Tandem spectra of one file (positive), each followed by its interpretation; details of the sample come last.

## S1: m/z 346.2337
(56.0500 2%) (58.0657 1%) (69.0703 2%) (70.0655 4%) (72.0812 2%)
(74.0603 7%)[C3H8NO+] (84.0445 3%) (84.0809 4%)[C5H10N+] (86.0966 25%)[C5H12N+] (87.0997 1%)
(101.0710 14%)[C4H9N2O+] (116.0707 2%) (120.0809 2%) (122.0601 1%) (129.1023 2%)
(132.1019 2%) (140.0707 3%) (142.1227 6%)[C8H16NO+] (143.1176 5%)[C7H15N2O+] (169.1335 1%)
(172.0394 2%) (187.1441 100%)[C9H19N2O2+] (188.1478 10%) (204.0655 5%) (206.0820 1%)
(215.1393 18%)[C10H19N2O3+] (216.1426 2%) (245.1861 1%)
-> [M+H]+ of C16H31N3O5; a weak lead is Thr-Leu-Ile, CCC(C)C(NC(=O)C(CC(C)C)NC(=O)C(N)C(C)O)C(=O)O or something close to it. Estimated probability 0.52. Retention time: 2.1 min.
Possible structures for C16H31N3O5 [M+H]+ (probability): 0.13 Thr-Ile-Ile, CCC(C)C(NC(=O)C(NC(=O)C(N)C(C)O)C(C)CC)C(=O)O; 0.07 Thr-Ile-Leu, CCC(C)C(NC(=O)C(N)C(C)O)C(=O)NC(CC(C)C)C(=O)O; 0.05 Thr-Leu-Ile, CCC(C)C(NC(=O)C(CC(C)C)NC(=O)C(N)C(C)O)C(=O)O; 0.75 other

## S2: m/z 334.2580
(70.0654 13%) (72.0811 8%) (84.0809 13%) (86.0966 17%) (116.0706 24%)
(120.0808 17%) (123.0440 54%)[C7H7O2+] (145.0647 22%)[C10H9O+] (149.0598 100%)[C9H9O2+] (150.0632 13%)
(161.0598 13%) (173.1286 12%) (174.1322 14%) (179.0704 10%) (187.0753 33%)
(188.0792 8%) (191.1185 8%) (205.0858 20%) (223.1694 15%)[C14H23O2+] (235.1692 22%)[C15H23O2+]
(253.1794 7%)[C15H25O3+] (255.1006 8%) (279.1012 47%) (280.1042 14%) (289.1176 7%)
(297.1114 65%) (298.1147 20%) (317.1126 21%)
-> Ion formula probably C17H36NO5+. Estimated probability 0.54. Retention time: 2.2 min.

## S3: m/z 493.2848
(70.0655 31%)[C4H8N+] (72.0811 30%)[C4H10N+] (84.0445 7%)[C4H6NO+] (84.0810 28%)[C5H10N+] (86.0966 44%)[C5H12N+]
(98.0965 21%)[C6H12N+] (100.0756 13%)[C5H10NO+] (110.0714 9%)[C5H8N3+] (112.1122 19%)[C7H14N+] (116.0706 21%)[C5H10NO2+]
(119.0492 12%)[C8H7O+] (120.0809 15%)[C8H10N+] (128.1071 14%)[C7H14NO+] (129.1023 11%)[C6H13N2O+] (129.1386 13%)[C7H17N2+]
(136.0759 8%)[C8H10NO+] (155.1180 37%)[C8H15N2O+] (212.1758 9%)[C11H22N3O+] (214.1909 7%)[C11H24N3O+] (227.1754 11%)[C12H23N2O2+]
(229.2021 14%)[C11H25N4O+] (240.1707 8%)[C12H22N3O2+] (251.0706 20%)[C16H11O3+] (255.1701 7%)[C13H23N2O3+] (265.0858 44%)[C17H13O3+]
(266.0890 10%) (464.2553 18%)[C27H34N3O4+] (493.2814 100%)[precursor]
-> Ion formula probably C28H37N4O4+. Estimated probability 0.50. Retention time: 2.1 min.
Possible structures for C28H36N4O4 [M+H]+ (probability): 0.21 O=C1C2c3cc(ccc3OC2c2ccc(O)cc2)C2CC(O)=NCCCN1CCCCNCCCN2; 0.79 other

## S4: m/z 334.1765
(55.0547 9%)[C4H7+] (69.0703 10%)[C5H9+] (70.0655 47%)[C4H8N+] (72.0812 30%)[C4H10N+] (81.0700 14%)[C6H9+]
(84.0445 10%)[C4H6NO+] (84.0810 52%)[C5H10N+] (86.0966 64%)[C5H12N+] (95.0855 14%)[C7H11+] (107.0853 13%)[C8H11+]
(110.0715 11%)[C5H8N3+] (116.0707 100%)[C5H10NO2+] (119.0854 13%)[C9H11+] (120.0809 67%)[C8H10N+] (123.0441 43%)[C7H7O2+]
(128.0706 8%)[C6H10NO2+] (129.1021 22%)[C6H13N2O+] (130.0864 14%)[C6H12NO2+] (137.0597 13%)[C8H9O2+] (149.0600 16%)[C9H9O2+]
(191.1186 24%)[C11H15N2O+] (217.1586 10%)[C15H21O+] (223.1696 40%)[C14H23O2+] (235.1695 67%)[C15H23O2+] (236.1734 11%)
(253.1797 20%) (297.1116 10%) (334.1738 15%)[precursor]
-> [M+H]+ of C17H23N3O4; a weak lead is Ala-Phe-Pro, CC(N)C(=O)NC(Cc1ccccc1)C(=O)N1CCCC1C(=O)O or something close to it. A better scan would help confirm this. Estimated probability 0.67. Retention time: 2.1 min.
Possible structures for C17H23N3O4 [M+H]+ (probability): 0.67 Ala-Phe-Pro, CC(N)C(=O)NC(Cc1ccccc1)C(=O)N1CCCC1C(=O)O; 0.03 Phe-Ala-Pro, CC(NC(=O)C(N)Cc1ccccc1)C(=O)N1CCCC1C(=O)O; 0.30 other

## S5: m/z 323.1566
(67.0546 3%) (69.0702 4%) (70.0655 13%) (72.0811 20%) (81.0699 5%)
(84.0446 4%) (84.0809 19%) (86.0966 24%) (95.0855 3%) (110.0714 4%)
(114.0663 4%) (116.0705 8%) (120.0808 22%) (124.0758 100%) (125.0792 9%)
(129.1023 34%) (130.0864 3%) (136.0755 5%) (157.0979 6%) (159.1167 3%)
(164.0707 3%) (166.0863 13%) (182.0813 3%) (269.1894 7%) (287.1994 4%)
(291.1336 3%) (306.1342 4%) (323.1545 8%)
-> Small ions: 120.0808 C8H10N+, 116.0705 C5H10NO2+, 86.0966 C5H12N+, 84.0809 C5H10N+, 81.0699 C6H9+, 72.0811 C4H10N+, 70.0655 C4H8N+. Often a marker: 120.0808 (phenylalanine immonium), 86.0966 (leucine or isoleucine immonium), 84.0809 (lysine or pipecolate immonium); isomers are possible. Retention time: 2.1 min.

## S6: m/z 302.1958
(69.0703 7%)[C5H9+] (70.0655 17%) (72.0811 12%) (75.0557 8%) (84.0809 25%)
(86.0965 100%) (110.0713 11%) (116.0707 17%) (120.0808 36%) (129.1022 34%)
(132.1019 13%) (140.0705 7%) (142.0863 13%) (143.1178 51%) (144.1383 11%)
(162.0551 50%)[C9H8NO2+] (171.1124 10%) (180.1019 9%) (198.1488 30%)[C11H20NO2+] (239.1703 21%)
(244.1542 69%)[C12H22NO4+] (245.1576 11%) (248.1757 11%) (257.1811 27%) (261.1236 6%)
(280.1834 14%) (284.2227 6%) (302.1996 14%)[precursor]
-> Ion formula probably C15H28NO5+. A better scan would help confirm this. Estimated probability 0.72. Retention time: 2.2 min.

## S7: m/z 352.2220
(70.0654 12%)[C4H8N+] (72.0811 9%)[C4H10N+] (84.0809 11%)[C5H10N+] (86.0965 18%)[C5H12N+] (110.0601 9%)[C6H8NO+]
(116.0709 6%)[C5H10NO2+] (120.0807 6%)[C8H10N+] (129.1023 5%)[C6H13N2O+] (130.0866 3%)[C6H12NO2+] (136.0758 6%)[C8H10NO+]
(140.0692 8%)[C5H11NNaO2+] (150.0527 8%)[C6H9NNaO2+] (154.0839 14%)[C6H13NNaO2+] (159.1127 7%)[C7H15N2O2+] (164.0707 50%)[C9H10NO2+]
(166.0861 4%)[C9H12NO2+] (168.0418 3%) (175.0869 7%)[C10H11N2O+] (182.0813 59%)[C9H12NO3+] (186.0524 4%)
(239.1367 42%)[C10H20N2NaO3+] (240.1402 5%) (241.0498 4%) (291.1334 3%) (308.0882 4%)
(309.1437 3%) (314.9955 3%) (352.2212 100%)[precursor]
-> Ion formula probably C16H31N3NaO4+. A better scan would help confirm this. Estimated probability 0.70. Retention time: 2.1 min.

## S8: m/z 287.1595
(70.0655 40%)[C4H8N+] (72.0812 34%)[C4H10N+] (81.0701 18%)[C6H9+] (84.0809 56%)[C5H10N+] (85.0398 58%)[C3H5N2O+]
(86.0965 65%)[C5H12N+] (93.0701 17%)[C7H9+] (95.0857 30%)[C7H11+] (102.0551 33%)[C4H8NO2+] (107.0856 26%)[C8H11+]
(116.0705 19%)[C5H10NO2+] (128.0706 18%)[C6H10NO2+] (129.1020 21%)[C6H13N2O+] (130.0862 22%)[C6H12NO2+] (131.0856 17%)[C10H11+]
(140.0708 25%)[C7H10NO2+] (145.1013 27%)[C11H13+] (147.1171 16%)[C11H15+] (157.1012 25%)[C12H13+] (184.1339 21%)[C10H18NO2+]
(195.1151 16%) (230.1391 43%)[C11H20NO4+] (239.0815 17%) (241.1950 29%) (251.1796 47%)
(269.1897 100%) (270.1925 18%) (287.1606 26%)[precursor]
-> Ion formula probably C13H23N2O5+. A better scan would help confirm this. Estimated probability 0.76. Retention time: 2.1 min.

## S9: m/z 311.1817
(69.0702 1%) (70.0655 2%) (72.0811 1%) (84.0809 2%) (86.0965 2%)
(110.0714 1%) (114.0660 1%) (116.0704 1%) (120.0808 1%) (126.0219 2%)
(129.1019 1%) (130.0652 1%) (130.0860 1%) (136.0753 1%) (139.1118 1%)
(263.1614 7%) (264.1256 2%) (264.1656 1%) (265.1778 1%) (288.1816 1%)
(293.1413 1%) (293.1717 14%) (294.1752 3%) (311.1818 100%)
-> Mass differences fit H2O to 293.1717. Formula candidates: C13H23N6O3+ (score 0.61, explains 78%); C12H27N2O7+ (score 0.28, explains 67%). If right, neutral C13H22N6O3, [M+H]+. Assuming C13H23N6O3+: fragments: 293.1717 C13H21N6O2+, 265.1778 C12H21N6O+, 263.1614 C12H19N6O+, 139.1118 C9H15O+, 130.0652 C9H8N+, 120.0808 C8H10N+, 116.0704 C5H10NO2+, 114.0660 C4H8N3O+, 110.0714 C5H8N3+, 86.0965 C5H12N+, 84.0809 C5H10N+, 72.0811 C4H10N+, 70.0655 C4H8N+, 69.0702 C5H9+. Retention time: 2.1 min.

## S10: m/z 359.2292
(69.0703 4%)[C5H9+] (70.0654 25%)[C4H8N+] (72.0811 7%)[C4H10N+] (84.0809 9%)[C5H10N+] (86.0965 100%)[C5H12N+]
(87.0553 4%)[C3H7N2O+] (87.0998 5%) (116.0707 13%)[C5H10NO2+] (120.0808 8%)[C8H10N+] (132.1018 6%)[C6H14NO2+]
(137.0961 3%) (141.1023 6%)[C7H13N2O+] (155.1179 11%)[C8H15N2O+] (166.0862 3%) (183.1129 16%)[C9H15N2O2+]
(200.1394 50%)[C9H18N3O2+] (201.1235 8%)[C9H17N2O3+] (201.1426 5%) (211.1081 4%) (212.0920 4%)[C10H14NO4+]
(213.1232 9%)[C10H17N2O3+] (217.1340 6%)[C13H17N2O+] (228.1346 18%)[C10H18N3O3+] (229.1186 7%)[C10H17N2O4+] (245.1289 4%)[C14H17N2O2+]
(246.1445 6%)[C10H20N3O4+] (247.1289 4%)[C10H19N2O5+] (302.1588 12%)[C12H22N4O5+•]
-> [M+H]+ of C16H30N4O5; a weak lead is Leu-Asn-Ile, CCC(C)C(NC(=O)C(CC(N)=O)NC(=O)C(N)CC(C)C)C(=O)O or something close to it. Estimated probability 0.51. Retention time: 2.2 min.
Possible structures for C16H30N4O5 [M+H]+ (probability): 0.17 Leu-Asn-Ile, CCC(C)C(NC(=O)C(CC(N)=O)NC(=O)C(N)CC(C)C)C(=O)O; 0.12 Ile-Asn-Ile, CCC(C)C(N)C(=O)NC(CC(N)=O)C(=O)NC(C(=O)O)C(C)CC; 0.07 Ile-Asn-Leu, CCC(C)C(N)C(=O)NC(CC(N)=O)C(=O)NC(CC(C)C)C(=O)O; 0.06 Leu-Asn-Leu, CC(C)CC(N)C(=O)NC(CC(N)=O)C(=O)NC(CC(C)C)C(=O)O; 0.58 other

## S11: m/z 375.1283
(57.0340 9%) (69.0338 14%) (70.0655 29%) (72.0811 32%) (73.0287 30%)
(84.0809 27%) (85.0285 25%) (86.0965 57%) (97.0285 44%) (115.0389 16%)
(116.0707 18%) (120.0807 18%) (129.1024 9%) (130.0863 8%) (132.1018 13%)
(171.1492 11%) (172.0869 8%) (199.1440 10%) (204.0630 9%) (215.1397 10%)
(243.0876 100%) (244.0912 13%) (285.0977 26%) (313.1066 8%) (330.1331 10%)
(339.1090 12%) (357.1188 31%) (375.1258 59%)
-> Mass differences fit H2O to 357.1188, 2 H2O to 339.1090, C5H8O4 to 243.0876. Small ions: 120.0807 C8H10N+, 116.0707 C5H10NO2+, 115.0389 C5H7O3+, 86.0965 C5H12N+, 85.0285 C4H5O2+, 84.0809 C5H10N+, 73.0287 C3H5O2+, 72.0811 C4H10N+, 70.0655 C4H8N+, 69.0338 C4H5O+, 57.0340 C3H5O+. Often a marker: 120.0807 (phenylalanine immonium), 86.0965 (leucine or isoleucine immonium), 84.0809 (lysine or pipecolate immonium); isomers are possible. Formula candidates: C17H19N4O6+ (score 0.15, explains 93%). Retention time: 2.1 min.

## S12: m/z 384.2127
(70.0655 74%)[C4H8N+] (72.0811 42%)[C4H10N+] (84.0445 11%)[C4H6NO+] (84.0809 51%)[C5H10N+] (86.0966 95%)[C5H12N+]
(95.0604 11%)[C5H7N2+] (102.0548 8%)[C4H8NO2+] (110.0714 38%)[C5H8N3+] (114.0661 8%)[C4H8N3O+] (116.0706 48%)[C5H10NO2+]
(120.0807 25%)[C8H10N+] (129.1023 19%)[C6H13N2O+] (130.0865 15%)[C6H12NO2+] (136.0757 10%)[C8H10NO+] (156.0764 13%)[C6H10N3O2+]
(198.0872 8%)[C8H12N3O3+] (215.1385 15%)[C10H19N2O3+] (229.1548 14%)[C11H21N2O3+] (245.0648 12%)[C8H11N3O6+•] (295.0982 43%)
(307.0984 9%) (325.1100 12%) (338.2072 52%)[C17H28N3O4+] (339.2094 9%) (343.1199 9%)
(353.1099 9%) (361.1313 11%) (384.2121 100%)[precursor]
-> C18H30N3O6+; most likely C18H29N3O6 as [M+H]+. No structure assigned. Estimated probability 0.86. Retention time: 2.1 min.
Possible structures for C18H29N3O6 [M+H]+ (probability): 0.15 CCCNC(=O)C1OC1C(=O)NC(C(=O)N1CCCC1C(=O)O)C(C)CC; 0.85 other

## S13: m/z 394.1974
(55.0548 4%) (70.0655 8%)[C4H8N+] (72.0811 100%)[C4H10N+] (73.0844 3%) (84.0446 6%)[C4H6NO+]
(84.0810 8%)[C5H10N+] (86.0966 17%)[C5H12N+] (102.0550 19%)[C4H8NO2+] (110.0714 2%) (116.0707 5%)[C5H10NO2+]
(120.0808 18%)[C8H10N+] (129.1022 3%) (130.0499 2%) (130.0862 2%) (136.0758 2%)
(156.1026 2%) (164.1078 2%) (166.0864 18%)[C9H12NO2+] (183.1131 6%)[C9H15N2O2+] (201.1234 58%)[C9H17N2O3+]
(202.1269 5%) (229.1184 38%)[C10H17N2O4+] (230.1220 5%) (231.1129 9%)[C13H15N2O2+] (232.1166 2%)
(277.1179 13%)[C14H17N2O4+] (278.1225 2%) (341.1532 2%)
-> Likely Val-Glu-Phe, CC(C)C(N)C(=O)NC(CCC(=O)O)C(=O)NC(Cc1ccccc1)C(=O)O or a close isomer (C19H27N3O6, [M+H]+). Estimated probability 0.70. Retention time: 2.1 min.
Possible structures for C19H27N3O6 [M+H]+ (probability): 0.70 Val-Glu-Phe, CC(C)C(N)C(=O)NC(CCC(=O)O)C(=O)NC(Cc1ccccc1)C(=O)O; 0.30 other

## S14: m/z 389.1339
(60.0448 2%) (70.0655 14%)[C4H8N+] (72.0811 12%)[C4H10N+] (74.0604 4%)[C3H8NO+] (84.0447 4%)[C4H6NO+]
(84.0809 21%)[C5H10N+] (86.0966 48%)[C5H12N+] (87.0554 3%) (110.0715 4%) (116.0706 9%)[C5H10NO2+]
(120.0808 11%)[C8H10N+] (126.0548 5%)[C6H8NO2+] (129.1022 8%)[C6H13N2O+] (130.0864 5%)[C6H12NO2+] (136.0756 3%)
(140.0685 3%) (150.0552 3%) (164.0343 46%)[C8H6NO3+] (164.0708 5%)[C9H10NO2+] (165.0377 4%)
(173.1286 18%) (178.0501 9%)[C9H8NO3+] (182.0797 3%) (189.1232 10%) (201.1234 9%)
(206.0452 4%)[C10H8NO4+] (224.0555 100%)[C10H10NO5+] (225.0588 12%)
-> C19H21N2O7+; most likely C19H20N2O7 as [M+H]+. No structure assigned. A better scan would help confirm this. Estimated probability 0.85. Retention time: 2.1 min.

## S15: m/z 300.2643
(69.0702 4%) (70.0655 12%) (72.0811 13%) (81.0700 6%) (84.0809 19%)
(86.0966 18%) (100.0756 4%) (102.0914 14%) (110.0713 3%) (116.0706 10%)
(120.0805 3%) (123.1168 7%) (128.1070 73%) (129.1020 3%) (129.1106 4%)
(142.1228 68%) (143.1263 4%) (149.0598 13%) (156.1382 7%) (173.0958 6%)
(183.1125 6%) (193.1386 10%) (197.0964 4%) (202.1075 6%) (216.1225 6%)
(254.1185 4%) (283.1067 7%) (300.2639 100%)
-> Formula candidates: C16H34N3O2+ (score 0.88, explains 72%). If right, neutral C16H33N3O2, [M+H]+. Assuming C16H34N3O2+: fragment formulas: 156.1382 C9H18NO+, 149.0598 C9H9O2+, 142.1228 C8H16NO+, 129.1020 C6H13N2O+, 128.1070 C7H14NO+, 123.1168 C9H15+, 120.0805 C8H10N+, 116.0706 C5H10NO2+, 110.0713 C5H8N3+, 102.0914 C5H12NO+, 100.0756 C5H10NO+, 86.0966 C5H12N+, 84.0809 C5H10N+, 81.0700 C6H9+, 72.0811 C4H10N+, 70.0655 C4H8N+, 69.0702 C5H9+. Retention time: 2.1 min.

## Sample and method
Organism or sample type: Mus musculus
Instrument: Q Exactive
Preparation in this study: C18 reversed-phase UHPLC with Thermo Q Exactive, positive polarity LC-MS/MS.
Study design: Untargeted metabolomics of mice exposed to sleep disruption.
Strain: C57BL/6N
Method: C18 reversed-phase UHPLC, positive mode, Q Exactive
Treatment: sleep disruption (group not specified)
Data set: ONR MouseStudy
Tags: Sleep disruption
